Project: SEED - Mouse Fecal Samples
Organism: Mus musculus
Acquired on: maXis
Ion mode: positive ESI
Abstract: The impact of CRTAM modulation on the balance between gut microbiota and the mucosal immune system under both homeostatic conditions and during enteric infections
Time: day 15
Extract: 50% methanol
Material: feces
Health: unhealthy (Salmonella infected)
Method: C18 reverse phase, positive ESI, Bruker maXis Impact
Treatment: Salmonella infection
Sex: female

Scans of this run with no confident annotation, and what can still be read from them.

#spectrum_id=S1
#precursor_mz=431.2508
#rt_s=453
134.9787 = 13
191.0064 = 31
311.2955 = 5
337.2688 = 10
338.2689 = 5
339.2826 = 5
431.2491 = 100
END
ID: Ion C20H41NaO6P+, likely [M+Na]+ of C20H41O6P; structure open. Estimated probability 0.78.
Possible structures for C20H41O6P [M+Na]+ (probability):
CCCCCCCCCCCCCCCC1OCC(COP(=O)(O)OC)O1 (in silico): 14%
not listed: 86%
Annotated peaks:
191.0064 C4H9NaO5P+
337.2688 C19H38NaO3+ (CH3O3P lost)
339.2826 C19H40NaO3+ (CHO3P lost)
431.2491 precursor

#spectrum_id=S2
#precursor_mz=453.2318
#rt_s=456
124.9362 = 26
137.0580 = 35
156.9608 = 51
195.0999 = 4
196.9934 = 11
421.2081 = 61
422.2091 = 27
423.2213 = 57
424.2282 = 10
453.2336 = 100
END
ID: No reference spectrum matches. No confident formula. Neutral losses: CH2O to 423.2213, CH4O to 421.2081.

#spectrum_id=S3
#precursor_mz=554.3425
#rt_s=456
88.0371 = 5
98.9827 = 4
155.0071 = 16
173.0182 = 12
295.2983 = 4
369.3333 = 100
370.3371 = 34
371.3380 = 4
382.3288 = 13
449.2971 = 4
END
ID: Likely the lipid LPS 20:0 (C26H52NO9P, [M+H]+). Estimated probability 0.77.
Annotated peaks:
88.0371 C3H6NO2+
98.9827 H4O4P+
173.0182 C3H10O6P+
369.3333 C23H45O3+ (C3H8NO6P lost)
382.3288 C23H44NO3+ (C3H9O6P lost)
